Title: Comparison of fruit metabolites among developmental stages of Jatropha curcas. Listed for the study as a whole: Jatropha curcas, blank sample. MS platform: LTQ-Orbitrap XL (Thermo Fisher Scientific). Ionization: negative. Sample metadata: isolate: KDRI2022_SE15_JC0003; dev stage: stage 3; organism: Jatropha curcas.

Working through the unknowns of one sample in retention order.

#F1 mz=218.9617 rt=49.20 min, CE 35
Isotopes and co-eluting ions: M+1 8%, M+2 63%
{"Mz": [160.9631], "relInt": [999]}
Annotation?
The ion is C8H5Cl2O3-. Some main peaks are unassigned, so the spectrum may be mixed.

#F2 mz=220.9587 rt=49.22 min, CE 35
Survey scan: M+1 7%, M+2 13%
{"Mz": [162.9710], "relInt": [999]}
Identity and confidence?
[M-H]- of C8H6Cl2O3; best candidate, uncertain: 2,4-Dichlorophenoxyacetic acid, O=C(O)COc1ccc(Cl)cc1Cl. What was isolated is the M+2 isotope of that ion.

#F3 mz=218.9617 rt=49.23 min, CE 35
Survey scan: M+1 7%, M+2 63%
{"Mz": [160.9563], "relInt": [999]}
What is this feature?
The ion is C8H5Cl2O3-.
Annotated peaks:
- 160.9563: C6H3Cl2O-

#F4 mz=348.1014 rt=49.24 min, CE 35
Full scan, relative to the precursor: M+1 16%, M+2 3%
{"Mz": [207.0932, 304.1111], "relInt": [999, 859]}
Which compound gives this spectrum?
[M-H]- of C16H19N3O4S; a weak lead is Ampicillin, CC1(C)SC2C(NC(=O)C(N)c3ccccc3)C(=O)N2C1C(=O)O or something close to it. A better scan would help confirm this.
Annotated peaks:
- 304.1111: C15H18N3O2S-
- 207.0932: C14H11N2-
Structure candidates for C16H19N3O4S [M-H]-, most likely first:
- Ampicillin, CC1(C)SC2C(NC(=O)C(N)c3ccccc3)C(=O)N2C1C(=O)O: 68%
- Penicillin T, CC1(C)SC2C(NC(=O)Cc3ccc(N)cc3)C(=O)N2C1C(=O)O: 3%
- other: 29%

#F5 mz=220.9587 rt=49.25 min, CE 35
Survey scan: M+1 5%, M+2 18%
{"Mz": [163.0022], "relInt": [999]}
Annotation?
The ion is C8H5Cl2O3-. What was isolated is the M+2 isotope of that ion.

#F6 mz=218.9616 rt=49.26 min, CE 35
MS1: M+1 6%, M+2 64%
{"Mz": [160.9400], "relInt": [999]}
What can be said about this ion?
The ion is C8H5Cl2O3-. A better scan would help confirm this. Some main peaks are unassigned, so the spectrum may be mixed.

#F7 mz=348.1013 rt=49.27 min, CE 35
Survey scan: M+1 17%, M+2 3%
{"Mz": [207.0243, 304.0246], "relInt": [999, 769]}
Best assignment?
[M-H]- of C16H19N3O4S; a weak lead is Ampicillin, CC1(C)SC2C(NC(=O)C(N)c3ccccc3)C(=O)N2C1C(=O)O or something close to it. A better scan would help confirm this.
Annotated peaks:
- 207.0243: C9H7N2O2S-
Structure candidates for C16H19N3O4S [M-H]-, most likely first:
- Ampicillin, CC1(C)SC2C(NC(=O)C(N)c3ccccc3)C(=O)N2C1C(=O)O: 68%
- Penicillin T, CC1(C)SC2C(NC(=O)Cc3ccc(N)cc3)C(=O)N2C1C(=O)O: 3%
- other: 29%

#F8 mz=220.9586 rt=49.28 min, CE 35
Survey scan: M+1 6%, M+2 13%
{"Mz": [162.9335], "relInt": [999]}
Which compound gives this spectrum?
Best ion formula, uncertain: C8H5Cl2O3-. What was isolated is the M+2 isotope of that ion.

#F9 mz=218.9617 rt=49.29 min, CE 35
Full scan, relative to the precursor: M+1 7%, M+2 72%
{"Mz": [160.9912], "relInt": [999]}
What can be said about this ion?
Best ion formula, uncertain: C8H5Cl2O3-. A better scan would help confirm this. Some main peaks are unassigned, so the spectrum may be mixed.

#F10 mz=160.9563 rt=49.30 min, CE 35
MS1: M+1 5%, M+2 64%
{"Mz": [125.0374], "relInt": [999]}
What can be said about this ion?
Best ion formula, uncertain: C6H3Cl2O-. May be an in-source fragment. Some main peaks are unassigned, so the spectrum may be mixed.

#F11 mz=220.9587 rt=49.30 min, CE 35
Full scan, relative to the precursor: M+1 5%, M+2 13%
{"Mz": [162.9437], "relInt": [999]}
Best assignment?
The ion is C8H5Cl2O3-. What was isolated is the M+2 isotope of that ion.

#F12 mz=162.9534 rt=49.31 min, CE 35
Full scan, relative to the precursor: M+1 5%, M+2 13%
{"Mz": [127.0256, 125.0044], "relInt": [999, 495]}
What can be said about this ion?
Likely inorganic or metal-containing ion. A better scan would help confirm this.

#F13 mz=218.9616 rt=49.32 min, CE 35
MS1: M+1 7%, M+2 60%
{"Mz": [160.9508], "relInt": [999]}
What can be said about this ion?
The ion is C8H5Cl2O3-. A better scan would help confirm this. Some main peaks are unassigned, so the spectrum may be mixed.

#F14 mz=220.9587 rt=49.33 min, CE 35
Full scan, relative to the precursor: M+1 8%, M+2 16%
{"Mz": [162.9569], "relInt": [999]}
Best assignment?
The ion is C8H5Cl2O3-. What was isolated is the M+2 isotope of that ion.

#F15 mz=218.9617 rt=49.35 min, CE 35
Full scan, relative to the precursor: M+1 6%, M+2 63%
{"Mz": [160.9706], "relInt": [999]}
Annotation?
Best ion formula, uncertain: C8H5Cl2O3-. Some main peaks are unassigned, so the spectrum may be mixed.
